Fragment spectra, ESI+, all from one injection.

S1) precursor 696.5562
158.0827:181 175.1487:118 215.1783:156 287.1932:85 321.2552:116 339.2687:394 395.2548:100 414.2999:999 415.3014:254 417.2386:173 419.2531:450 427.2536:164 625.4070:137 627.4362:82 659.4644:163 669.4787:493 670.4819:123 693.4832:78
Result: Best ion formula, uncertain: C44H74NO5+. This scan alone may not settle the call. It comes off at 602 s.

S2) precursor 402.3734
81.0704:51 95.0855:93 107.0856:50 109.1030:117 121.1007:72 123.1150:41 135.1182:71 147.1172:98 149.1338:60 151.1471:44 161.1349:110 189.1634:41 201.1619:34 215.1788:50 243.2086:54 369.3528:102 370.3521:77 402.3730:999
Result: Best ion formula, uncertain: C27H48NO+. This scan alone may not settle the call. It comes off at 603 s.

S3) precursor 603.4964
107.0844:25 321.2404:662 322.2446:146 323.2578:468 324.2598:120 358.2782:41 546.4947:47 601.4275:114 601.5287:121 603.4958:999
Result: Best ion formula, uncertain: C36H68NaO5+. Estimated probability 0.80. It comes off at 611 s.
Chance of each structure for C36H68O5 [M+Na]+: [(Z,12R)-12-hydroxyoctadec-9-enoyl] 12-hydroxyoctadecanoate, CCCCCCC(O)CC=CCCCCCCCC(=O)OC(=O)CCCCCCCCCCC(O)CCCCCC (0.17) | 12-(12-hydroxyoctadecanoyloxy)octadec-9-enoic acid, CCCCCCC(O)CCCCCCCCCCC(=O)OC(CC=CCCCCCCCC(=O)O)CCCCCC (0.09) | something else (0.74)
Peaks: 321.2404: C18H34NaO3+ | 603.4958: precursor

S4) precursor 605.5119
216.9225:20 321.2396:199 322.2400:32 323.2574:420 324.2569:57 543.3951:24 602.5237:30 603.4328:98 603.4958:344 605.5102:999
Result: C36H70NaO5+; most likely C36H70O5 as [M+Na]+. No structure assigned. Class: Fatty Acyls. This ion alone may not settle the call. Estimated probability 0.87. It comes off at 612 s.
Peaks: 321.2396: C18H34NaO3+ | 323.2574: C18H36NaO3+ | 605.5102: precursor

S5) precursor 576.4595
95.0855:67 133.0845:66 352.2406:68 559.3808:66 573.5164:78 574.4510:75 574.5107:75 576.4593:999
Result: Best ion formula, uncertain: C33H63NNaO5+. This scan alone may not settle the call. It comes off at 613 s.

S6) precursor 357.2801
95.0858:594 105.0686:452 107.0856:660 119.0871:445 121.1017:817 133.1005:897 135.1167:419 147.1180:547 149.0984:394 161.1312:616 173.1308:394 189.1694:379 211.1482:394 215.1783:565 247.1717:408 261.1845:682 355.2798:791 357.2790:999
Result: Composition C24H37O2+; not identified further. It comes off at 620 s.

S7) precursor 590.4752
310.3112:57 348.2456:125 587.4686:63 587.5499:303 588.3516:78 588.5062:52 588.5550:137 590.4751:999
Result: Best ion formula, uncertain: C34H65NNaO5+. This scan alone may not settle the call. It comes off at 623 s.

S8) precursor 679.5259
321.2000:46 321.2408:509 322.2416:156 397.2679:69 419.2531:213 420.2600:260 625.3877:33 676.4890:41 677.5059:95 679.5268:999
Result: Best ion formula, uncertain: C42H72NaO5+. This scan alone may not settle the call. It comes off at 624 s.

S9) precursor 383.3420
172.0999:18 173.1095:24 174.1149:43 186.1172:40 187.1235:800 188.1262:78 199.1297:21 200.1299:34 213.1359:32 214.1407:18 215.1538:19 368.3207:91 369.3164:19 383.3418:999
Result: Best ion formula, uncertain: C26H43N2+. This scan alone may not settle the call. Estimated probability 0.81. It comes off at 625 s.
Peaks: 187.1235: C12H15N2+ | 368.3207: C25H40N2+• | 383.3418: precursor

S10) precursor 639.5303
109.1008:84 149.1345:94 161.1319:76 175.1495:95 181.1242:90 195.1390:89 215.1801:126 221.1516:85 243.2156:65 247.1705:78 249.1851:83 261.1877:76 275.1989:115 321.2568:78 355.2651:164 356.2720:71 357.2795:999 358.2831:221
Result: Small ions: 109.1008 C8H13+. It comes off at 626 s.

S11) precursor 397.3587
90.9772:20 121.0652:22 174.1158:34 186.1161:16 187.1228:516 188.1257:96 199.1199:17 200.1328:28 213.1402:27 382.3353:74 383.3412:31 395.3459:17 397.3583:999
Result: Ranked ion formulas (unconfirmed): C27H45N2+ (55% of fragment height). Top candidate: [M+H]+ of C27H44N2. Under C27H45N2+: main product ions: 213.1402 C14H17N2+, 187.1228 C12H15N2+. It comes off at 637 s.

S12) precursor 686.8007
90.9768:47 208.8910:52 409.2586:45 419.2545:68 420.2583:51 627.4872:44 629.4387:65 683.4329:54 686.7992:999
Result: Likely inorganic or metal-containing ion. This scan alone may not settle the call. Estimated probability 0.76. It comes off at 637 s.

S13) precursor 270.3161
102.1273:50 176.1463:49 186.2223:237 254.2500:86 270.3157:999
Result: Composition C18H40N+; not identified further. Class: Organonitrogen compounds. This scan alone may not settle the call. Estimated probability 0.98. It comes off at 644 s.
Peaks: 102.1273: C6H16N+ | 186.2223: C12H28N+ (C6H12 lost) | 270.3157: precursor

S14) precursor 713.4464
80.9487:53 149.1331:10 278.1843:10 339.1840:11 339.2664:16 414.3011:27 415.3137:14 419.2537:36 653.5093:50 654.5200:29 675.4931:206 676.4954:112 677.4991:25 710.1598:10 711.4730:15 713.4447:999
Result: Best ion formula, uncertain: C37H62N4NaO8+. This scan alone may not settle the call. It comes off at 647 s.

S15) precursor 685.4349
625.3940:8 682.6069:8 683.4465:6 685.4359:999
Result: Best ion formula, uncertain: C42H63NaO4P+. This ion alone may not settle the call. It comes off at 650 s.

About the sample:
Source: Homo sapiens
MS platform: maXis
Preparation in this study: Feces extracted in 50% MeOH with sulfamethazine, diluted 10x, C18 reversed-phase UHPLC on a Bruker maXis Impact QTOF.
This injection: treatment: with buffer; clinical group: HIV infection with opioid and methamphetamine addiction; material: feces; method: C18 RP-UHPLC, Bruker maXis Impact; extract: 50% methanol
Project: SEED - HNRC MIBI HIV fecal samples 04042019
